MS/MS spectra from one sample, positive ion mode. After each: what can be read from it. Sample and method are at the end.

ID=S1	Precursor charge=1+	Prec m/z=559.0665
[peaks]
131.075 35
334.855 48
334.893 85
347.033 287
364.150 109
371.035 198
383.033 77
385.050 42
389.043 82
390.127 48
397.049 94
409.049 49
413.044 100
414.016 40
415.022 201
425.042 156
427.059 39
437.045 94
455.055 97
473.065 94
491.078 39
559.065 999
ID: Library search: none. No confident formula. Precursor loses C3H2O3 to 473.065, C6H8O6 to 383.033. tR 3.6 min.

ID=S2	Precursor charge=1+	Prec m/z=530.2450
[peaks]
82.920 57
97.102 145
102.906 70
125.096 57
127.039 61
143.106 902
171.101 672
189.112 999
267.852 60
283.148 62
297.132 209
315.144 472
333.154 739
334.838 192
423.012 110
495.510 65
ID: Tentative composition C21H40NO14+. (p = 0.79). tR 3.7 min.
Peak assignments: m/z 333.154 C15H25O8+; m/z 189.112 C9H17O4+; m/z 171.101 C9H15O3+; m/z 143.106 C8H15O2+; m/z 127.039 C6H7O3+; m/z 125.096 C8H13O+; m/z 97.102 C7H13+

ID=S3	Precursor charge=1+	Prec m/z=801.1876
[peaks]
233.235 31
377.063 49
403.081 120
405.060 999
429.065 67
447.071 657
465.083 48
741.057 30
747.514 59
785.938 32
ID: Tentative composition C37H37O20+. (p = 0.68). tR 4.0 min.
Peak assignments: m/z 465.083 C24H17O10+; m/z 447.071 C24H15O9+; m/z 429.065 C17H17O13+; m/z 405.060 C22H13O8+; m/z 403.081 C23H15O7+

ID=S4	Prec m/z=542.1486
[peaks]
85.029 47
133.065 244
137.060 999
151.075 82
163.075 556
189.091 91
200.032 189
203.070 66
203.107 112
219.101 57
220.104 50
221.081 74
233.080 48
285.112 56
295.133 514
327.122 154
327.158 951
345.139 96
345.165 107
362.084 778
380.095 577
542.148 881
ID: Ion C21H29NNaO14+, likely [M+Na]+ of C21H29NO14; structure open. (p = 0.78). tR 4.2 min.
Peak assignments: m/z 542.148 C21H29NNaO14+ precursor; m/z 380.095 C15H19NNaO9+; m/z 362.084 C15H17NNaO8+; m/z 345.139 C12H25O11+; m/z 295.133 C19H19O3+; m/z 285.112 C17H17O4+; m/z 233.080 C13H13O4+; m/z 221.081 C12H13O4+; m/z 219.101 C13H15O3+; m/z 203.107 C13H15O2+; m/z 203.070 C12H11O3+; m/z 200.032 C9H7NNaO3+; m/z 189.091 C12H13O2+; m/z 163.075 C10H11O2+; m/z 151.075 C9H11O2+; m/z 137.060 C8H9O2+; m/z 133.065 C9H9O+; m/z 85.029 C4H5O2+

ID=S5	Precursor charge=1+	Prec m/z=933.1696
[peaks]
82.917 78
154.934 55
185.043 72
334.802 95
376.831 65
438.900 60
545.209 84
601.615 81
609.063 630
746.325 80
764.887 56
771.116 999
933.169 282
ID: Tentative composition C42H38NaO23+. (p = 0.80). tR 4.3 min.
Candidates for C42H38O23 [M+Na]+, with the chance of each: O=c1c(OC2OC(CO)C(O)C(O)C2O)c(-c2ccc(O)c(Oc3cc(-c4oc5cc(O)cc(O)c5c(=O)c4OC4OC(CO)C(O)C(O)C4O)ccc3O)c2)oc2cc(O)cc(O)c12: 0.13; something else: 0.87
Peak assignments: m/z 933.169 C42H38NaO23+ precursor; m/z 771.116 C36H28NaO18+; m/z 609.063 C30H18NaO13+; m/z 185.043 C6H10NaO5+

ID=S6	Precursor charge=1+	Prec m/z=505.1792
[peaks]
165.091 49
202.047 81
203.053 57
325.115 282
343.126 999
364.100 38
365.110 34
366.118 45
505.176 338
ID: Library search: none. No confident formula. Precursor loses C6H10O5 to 343.126, C6H12O6 to 325.115. tR 4.9 min.

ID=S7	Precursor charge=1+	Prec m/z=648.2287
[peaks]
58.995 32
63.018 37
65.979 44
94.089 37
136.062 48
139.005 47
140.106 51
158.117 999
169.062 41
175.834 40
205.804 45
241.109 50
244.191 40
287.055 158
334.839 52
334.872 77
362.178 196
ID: Ion C31H38NO14+, likely [M+H]+ of C31H37NO14; structure open. This scan alone may not settle the call. (p = 0.88). tR 4.9 min.
Peak assignments: m/z 287.055 C15H11O6+; m/z 244.191 C13H26NO3+; m/z 158.117 C8H16NO2+; m/z 140.106 C8H14NO+

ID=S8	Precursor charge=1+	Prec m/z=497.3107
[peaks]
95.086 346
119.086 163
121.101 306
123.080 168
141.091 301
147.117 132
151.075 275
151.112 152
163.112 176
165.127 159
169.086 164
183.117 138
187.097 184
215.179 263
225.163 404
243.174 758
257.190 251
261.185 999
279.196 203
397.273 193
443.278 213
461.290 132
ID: Tentative composition C27H45O8+. (p = 0.84). tR 5.1 min.
Peak assignments: m/z 461.290 C27H41O6+ loss of 2 H2O; m/z 443.278 C27H39O5+ loss of 3 H2O; m/z 397.273 C26H37O3+; m/z 279.196 C17H27O3+; m/z 261.185 C17H25O2+; m/z 257.190 C18H25O+; m/z 243.174 C17H23O+; m/z 225.163 C17H21+; m/z 215.179 C16H23+; m/z 187.097 C9H15O4+; m/z 183.117 C14H15+; m/z 169.086 C9H13O3+; m/z 165.127 C11H17O+; m/z 163.112 C11H15O+; m/z 151.112 C10H15O+; m/z 151.075 C9H11O2+; m/z 147.117 C11H15+; m/z 141.091 C8H13O2+; m/z 123.080 C8H11O+; m/z 121.101 C9H13+; m/z 119.086 C9H11+; m/z 95.086 C7H11+

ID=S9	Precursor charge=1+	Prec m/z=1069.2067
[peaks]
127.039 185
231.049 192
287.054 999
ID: Ion C48H45O28+, likely [2M+H]+ of C24H22O14; structure open. This ion alone may not settle the call. (p = 0.87). tR 5.1 min.
Peak assignments: m/z 287.054 C15H11O6+; m/z 231.049 C9H11O7+; m/z 127.039 C6H7O3+

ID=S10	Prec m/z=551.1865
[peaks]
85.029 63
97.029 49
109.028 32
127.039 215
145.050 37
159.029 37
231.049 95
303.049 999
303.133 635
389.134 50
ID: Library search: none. Ranked ion formulas (unconfirmed): C25H31N2O12+, score 0.21. Small ions: 85.029 C4H5O2+. tR 5.2 min.

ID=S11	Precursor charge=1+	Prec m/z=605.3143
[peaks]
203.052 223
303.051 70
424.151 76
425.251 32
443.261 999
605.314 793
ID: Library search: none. Ranked ion formulas (unconfirmed): C33H49O8S+, score 0.53. The first would be C33H48O8S as [M+H]+. Under C33H49O8S+: main product ions: 443.261 C27H39O3S+, 303.051 C15H11O7+, 203.052 C12H11OS+. Precursor loses C6H10O5 to 443.261. tR 5.4 min.

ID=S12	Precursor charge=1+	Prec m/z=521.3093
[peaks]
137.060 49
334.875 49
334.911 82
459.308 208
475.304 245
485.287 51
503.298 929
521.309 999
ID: Tentative composition C27H46NaO8+. (p = 0.83). tR 5.6 min.
Peak assignments: m/z 521.309 C27H46NaO8+ precursor; m/z 503.298 C27H44NaO7+ loss of H2O; m/z 475.304 C26H44NaO6+ loss of CH2O2; m/z 459.308 C26H44NaO5+ loss of CH2O3; m/z 137.060 C8H9O2+

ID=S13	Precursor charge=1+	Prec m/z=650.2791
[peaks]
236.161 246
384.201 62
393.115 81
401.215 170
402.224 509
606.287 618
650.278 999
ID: Tentative composition C30H45NNaO13+. This ion alone may not settle the call. (p = 0.76). tR 5.7 min.
Peak assignments: m/z 650.278 C30H45NNaO13+ precursor; m/z 606.287 C29H45NNaO11+ loss of CO2; m/z 402.224 C21H33NNaO5+; m/z 393.115 C17H22NaO9+; m/z 236.161 C12H23NNaO2+

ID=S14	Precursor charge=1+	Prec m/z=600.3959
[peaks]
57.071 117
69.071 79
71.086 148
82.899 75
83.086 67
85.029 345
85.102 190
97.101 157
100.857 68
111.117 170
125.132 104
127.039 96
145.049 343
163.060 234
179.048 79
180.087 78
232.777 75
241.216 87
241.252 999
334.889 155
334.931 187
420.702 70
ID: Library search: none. No confident formula. Small ions: 125.132 C9H17+, 111.117 C8H15+, 97.101 C7H13+, 85.102 C6H13+, 85.029 C4H5O2+, 83.086 C6H11+, 71.086 C5H11+, 69.071 C5H9+, 57.071 C4H9+. tR 5.8 min.

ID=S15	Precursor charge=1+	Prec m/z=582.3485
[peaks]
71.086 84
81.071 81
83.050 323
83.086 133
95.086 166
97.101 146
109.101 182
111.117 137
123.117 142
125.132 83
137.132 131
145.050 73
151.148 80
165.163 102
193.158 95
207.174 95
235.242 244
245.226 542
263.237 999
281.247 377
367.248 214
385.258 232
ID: Tentative composition C27H52NO12+. This ion alone may not settle the call. (p = 0.67). tR 6.7 min.
Peak assignments: m/z 385.258 C21H37O6+; m/z 281.247 C18H33O2+; m/z 263.237 C18H31O+; m/z 245.226 C18H29+; m/z 235.242 C17H31+; m/z 207.174 C14H23O+; m/z 193.158 C13H21O+; m/z 165.163 C12H21+; m/z 151.148 C11H19+; m/z 145.050 C6H9O4+; m/z 137.132 C10H17+; m/z 125.132 C9H17+; m/z 123.117 C9H15+; m/z 111.117 C8H15+; m/z 109.101 C8H13+; m/z 97.101 C7H13+; m/z 95.086 C7H11+; m/z 83.086 C6H11+; m/z 83.050 C5H7O+; m/z 81.071 C6H9+; m/z 71.086 C5H11+

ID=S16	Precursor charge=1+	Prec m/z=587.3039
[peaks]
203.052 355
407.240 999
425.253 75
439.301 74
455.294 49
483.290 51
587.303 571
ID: Tentative composition C27H48NaO12+. (p = 0.51). tR 6.7 min.
Peak assignments: m/z 587.303 C27H48NaO12+ precursor; m/z 407.240 C21H36NaO6+; m/z 203.052 C6H12NaO6+

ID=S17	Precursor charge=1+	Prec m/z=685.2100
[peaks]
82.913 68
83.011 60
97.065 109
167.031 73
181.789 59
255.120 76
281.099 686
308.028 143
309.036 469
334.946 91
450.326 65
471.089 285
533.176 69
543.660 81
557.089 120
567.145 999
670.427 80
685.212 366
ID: Ion C32H38NaO15+, likely [M+Na]+ of C32H38O15; structure open. (p = 0.90). tR 7.1 min.
Peak assignments: m/z 685.212 C32H38NaO15+ precursor; m/z 557.089 C24H22NaO14+; m/z 533.176 C28H30NaO9+; m/z 471.089 C21H20NaO11+; m/z 309.036 C15H10NaO6+; m/z 308.028 C15H9NaO6+•; m/z 281.099 C12H18NaO6+; m/z 255.120 C11H20NaO5+; m/z 167.031 C6H8NaO4+; m/z 97.065 C6H9O+; m/z 83.011 C2H4NaO2+

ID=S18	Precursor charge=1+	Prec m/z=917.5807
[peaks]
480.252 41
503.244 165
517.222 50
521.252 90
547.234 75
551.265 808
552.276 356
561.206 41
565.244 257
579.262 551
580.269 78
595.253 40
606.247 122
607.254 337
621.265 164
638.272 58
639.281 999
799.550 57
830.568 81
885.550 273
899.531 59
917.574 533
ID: Tentative composition C56H77N4O7+. (p = 0.54). tR 8.3 min.
Candidates for C56H76N4O7 [M+H]+, with the chance of each: C=Cc1c(C)c2cc3nc(c4c5nc(cc6[nH]c(cc1[nH]2)c(C)c6CC)C(C)=C5C(=O)OC4(OC)C(=O)OC)C(CCC(=O)OCC=C(C)CCCC(C)CCCC(C)CCCC(C)C)C3C: 0.27; C=Cc1c2[nH]c(c1C)C=C1N=C(C(=C(O)C(=O)OC)C3=NC(=CC4=NC(=C2)C(C)=C4CC)C(C)=C3C(=O)OC)C(CCC(=O)OCC=C(C)CCCC(C)CCCC(C)CCCC(C)C)C1C: 0.04; something else: 0.69
Peak assignments: m/z 917.574 C56H77N4O7+ precursor; m/z 885.550 C55H73N4O6+ loss of CH4O; m/z 639.281 C36H39N4O7+; m/z 607.254 C35H35N4O6+; m/z 606.247 C37H36NO7+; m/z 580.269 C36H38NO6+; m/z 579.262 C34H35N4O5+; m/z 565.244 C33H33N4O5+; m/z 552.276 C35H38NO5+; m/z 551.265 C33H35N4O4+; m/z 547.234 C33H31N4O4+

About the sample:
Species: Dryopteris
Acquired on: Orbitrap Fusion
Study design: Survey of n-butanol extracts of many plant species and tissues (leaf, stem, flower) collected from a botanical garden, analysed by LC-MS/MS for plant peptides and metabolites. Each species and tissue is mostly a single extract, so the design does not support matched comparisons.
Material: leaf
Setting: botanical garden, adult live plants
Project: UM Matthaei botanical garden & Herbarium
Keywords: Plant peptides
